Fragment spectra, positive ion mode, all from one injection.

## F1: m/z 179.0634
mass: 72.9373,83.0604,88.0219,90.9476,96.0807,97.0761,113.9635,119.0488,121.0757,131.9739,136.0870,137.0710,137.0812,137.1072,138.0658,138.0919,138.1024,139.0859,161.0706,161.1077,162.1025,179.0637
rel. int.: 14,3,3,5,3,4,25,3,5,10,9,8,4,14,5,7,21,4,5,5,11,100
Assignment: Likely inorganic or metal-containing ion. A better scan would help confirm this. tR 11.1 min.

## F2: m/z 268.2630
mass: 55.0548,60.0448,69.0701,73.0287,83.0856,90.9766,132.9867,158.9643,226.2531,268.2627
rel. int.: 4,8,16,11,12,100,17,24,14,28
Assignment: Tentative composition C17H34NO+. This spectrum alone may not be enough to confirm it. Much of the strong signal is not assigned to this ion. tR 10.9 min.

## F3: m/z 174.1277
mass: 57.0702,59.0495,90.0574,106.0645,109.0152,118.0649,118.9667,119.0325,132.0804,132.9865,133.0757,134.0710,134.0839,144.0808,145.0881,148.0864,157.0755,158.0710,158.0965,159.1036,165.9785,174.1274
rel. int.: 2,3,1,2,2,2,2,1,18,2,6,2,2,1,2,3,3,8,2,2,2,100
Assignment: [M+H]+ of C12H15N; best candidate, uncertain: 2,2,4-Trimethyl-1,2-dihydroquinoline, CC1=CC(C)(C)Nc2ccccc21. tR 11.0 min.
Candidates for C12H15N [M+H]+, with the chance of each: 2,2,4-Trimethyl-1,2-dihydroquinoline, CC1=CC(C)(C)Nc2ccccc21, p=0.60 | other, p=0.40
Peaks: 174.1274 C12H16N+ (precursor) | 159.1036 C11H13N+• | 158.0965 C11H12N+ | 145.0881 C10H11N+• | 144.0808 C10H10N+ | 132.0804 C9H10N+ | 118.0649 C8H8N+ | 106.0645 C7H8N+ | 57.0702 C4H9+

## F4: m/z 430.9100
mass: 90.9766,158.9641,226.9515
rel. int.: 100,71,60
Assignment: Likely inorganic or metal-containing ion. tR 10.8 min.

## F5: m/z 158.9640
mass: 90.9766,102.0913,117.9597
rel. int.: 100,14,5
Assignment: Likely inorganic or metal-containing ion. tR 10.8 min.

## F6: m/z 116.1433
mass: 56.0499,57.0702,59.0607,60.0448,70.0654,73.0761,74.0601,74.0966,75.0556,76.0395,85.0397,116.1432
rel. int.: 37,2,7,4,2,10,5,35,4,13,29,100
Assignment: Likely formula C7H17N ([M+H]+, ion C7H18N+). tR 10.9 min.

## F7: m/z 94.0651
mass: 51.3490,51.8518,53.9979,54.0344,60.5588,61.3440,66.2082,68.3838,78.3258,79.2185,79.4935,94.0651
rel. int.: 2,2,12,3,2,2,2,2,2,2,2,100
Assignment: Likely formula C6H7N ([M+H]+, ion C6H8N+). tR 11.1 min.

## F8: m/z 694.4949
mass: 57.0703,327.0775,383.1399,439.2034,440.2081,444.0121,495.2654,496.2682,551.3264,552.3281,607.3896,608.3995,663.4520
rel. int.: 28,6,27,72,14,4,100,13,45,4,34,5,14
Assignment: Mass differences fit CH5N to 663.4520. tR 10.8 min.

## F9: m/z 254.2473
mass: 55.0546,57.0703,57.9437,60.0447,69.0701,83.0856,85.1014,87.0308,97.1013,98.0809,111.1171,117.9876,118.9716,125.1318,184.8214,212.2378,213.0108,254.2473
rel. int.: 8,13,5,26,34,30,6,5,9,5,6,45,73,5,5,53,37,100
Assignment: Composition C16H32NO+; not identified further. tR 11.1 min.
Candidates, with the chance of each: N-(3-hydroxytetradecan-2-yl)acetamide, CCCCCCCCCCCC(O)C(C)NC(C)=O as [M+H-H2O]+, p=0.24 | N-[(Z)-tetradec-9-enyl]acetamide, CCCCC=CCCCCCCCCNC(C)=O as [M+H]+, p=0.15 | other, p=0.61
Peaks: 254.2473 C16H32NO+ (precursor) | 212.2378 C14H30N+ | 125.1318 C9H17+ | 111.1171 C8H15+ | 97.1013 C7H13+ | 85.1014 C6H13+ | 83.0856 C6H11+ | 69.0701 C5H9+ | 60.0447 C2H6NO+ | 57.0703 C4H9+ | 55.0546 C4H7+

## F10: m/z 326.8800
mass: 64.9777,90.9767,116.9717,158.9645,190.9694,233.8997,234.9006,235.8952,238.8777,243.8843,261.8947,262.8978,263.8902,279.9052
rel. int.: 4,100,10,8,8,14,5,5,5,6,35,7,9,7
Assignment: Likely inorganic or metal-containing ion. tR 11.1 min.

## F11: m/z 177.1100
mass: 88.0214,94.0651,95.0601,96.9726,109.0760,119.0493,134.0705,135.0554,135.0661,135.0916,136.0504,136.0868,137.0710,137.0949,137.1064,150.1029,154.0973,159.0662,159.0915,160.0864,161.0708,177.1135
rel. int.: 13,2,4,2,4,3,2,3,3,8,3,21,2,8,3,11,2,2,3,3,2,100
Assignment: No annotation. tR 11.0 min.

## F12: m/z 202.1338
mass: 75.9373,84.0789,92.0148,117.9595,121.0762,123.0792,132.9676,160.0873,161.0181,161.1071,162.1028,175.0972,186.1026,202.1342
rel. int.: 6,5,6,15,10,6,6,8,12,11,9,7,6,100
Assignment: Composition C12H16N3+; not identified further. A better scan would help confirm this. tR 11.1 min.

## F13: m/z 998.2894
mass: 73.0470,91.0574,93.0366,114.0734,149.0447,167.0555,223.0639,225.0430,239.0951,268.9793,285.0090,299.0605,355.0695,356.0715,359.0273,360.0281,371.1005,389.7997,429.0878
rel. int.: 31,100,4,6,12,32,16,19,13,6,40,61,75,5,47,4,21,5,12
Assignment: Likely siloxane background ion. tR 11.1 min.

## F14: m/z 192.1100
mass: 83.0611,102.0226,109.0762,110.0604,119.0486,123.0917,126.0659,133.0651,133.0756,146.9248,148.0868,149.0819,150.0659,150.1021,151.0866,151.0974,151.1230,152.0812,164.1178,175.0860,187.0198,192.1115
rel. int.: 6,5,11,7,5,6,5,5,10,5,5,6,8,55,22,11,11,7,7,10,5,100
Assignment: Tentative formulas, best first: C8H15N3NaO+ (score 0.08, explains 61%). tR 11.1 min.

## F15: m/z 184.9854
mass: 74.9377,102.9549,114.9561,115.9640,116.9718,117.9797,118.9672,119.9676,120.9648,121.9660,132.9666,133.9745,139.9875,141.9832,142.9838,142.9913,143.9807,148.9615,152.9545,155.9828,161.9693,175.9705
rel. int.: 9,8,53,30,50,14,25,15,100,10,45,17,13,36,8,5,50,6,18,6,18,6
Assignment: Likely inorganic or metal-containing ion. tR 11.2 min.

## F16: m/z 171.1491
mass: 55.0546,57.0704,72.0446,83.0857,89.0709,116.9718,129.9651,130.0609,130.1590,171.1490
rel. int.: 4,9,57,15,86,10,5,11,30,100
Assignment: [M+H]+ of C9H18N2O; best candidate, uncertain: 3-Cyclohexyl-1,1-dimethylurea, CN(C)C(=O)NC1CCCCC1. tR 11.0 min.
Candidates for C9H18N2O [M+H]+, with the chance of each: 3-Cyclohexyl-1,1-dimethylurea, CN(C)C(=O)NC1CCCCC1, p=0.54 | other, p=0.46
Peaks: 171.1490 C9H19N2O+ (precursor) | 89.0709 C3H9N2O+ | 83.0857 C6H11+ | 72.0446 C3H6NO+ | 57.0704 C4H9+ | 55.0546 C4H7+

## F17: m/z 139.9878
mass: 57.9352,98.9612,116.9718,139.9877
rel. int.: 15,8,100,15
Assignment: Reads as nickel adduct ion (NiC4H6N2+). tR 11.1 min.

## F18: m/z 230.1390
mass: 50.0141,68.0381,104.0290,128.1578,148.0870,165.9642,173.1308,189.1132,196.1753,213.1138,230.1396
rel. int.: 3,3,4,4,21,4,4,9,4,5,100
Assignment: Tentative composition C12H16N5+. A better scan would help confirm this. tR 11.1 min.
Peaks: 230.1396 C12H16N5+ (precursor) | 213.1138 C12H13N4+ | 189.1132 C10H13N4+ | 148.0870 C8H10N3+ | 50.0141 C4H2+•

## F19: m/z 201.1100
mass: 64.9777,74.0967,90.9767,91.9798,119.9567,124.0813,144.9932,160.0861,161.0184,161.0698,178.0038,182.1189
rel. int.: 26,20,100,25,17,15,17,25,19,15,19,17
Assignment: Unknown. tR 11.0 min.

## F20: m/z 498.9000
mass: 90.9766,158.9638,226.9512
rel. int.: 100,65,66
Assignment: Reads as salt cluster ion (C7H3O10F6Na6+). tR 11.1 min.

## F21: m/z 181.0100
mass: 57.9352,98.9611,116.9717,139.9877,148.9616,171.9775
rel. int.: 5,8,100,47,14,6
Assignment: Likely inorganic or metal-containing ion. tR 11.1 min.

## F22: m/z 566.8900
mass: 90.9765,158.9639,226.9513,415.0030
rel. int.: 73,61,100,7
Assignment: Likely inorganic or metal-containing ion. tR 11.0 min.

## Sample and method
Source given for the study: food fermentation metagenome
MS platform: Q Exactive
Preparation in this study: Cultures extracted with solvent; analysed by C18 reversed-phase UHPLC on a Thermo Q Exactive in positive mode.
Method: C18 RP-UHPLC positive, Q Exactive
Dataset: cheese cultures - Jan 2018
Keywords: cheese, bacteria, fungi, untargeted
Repository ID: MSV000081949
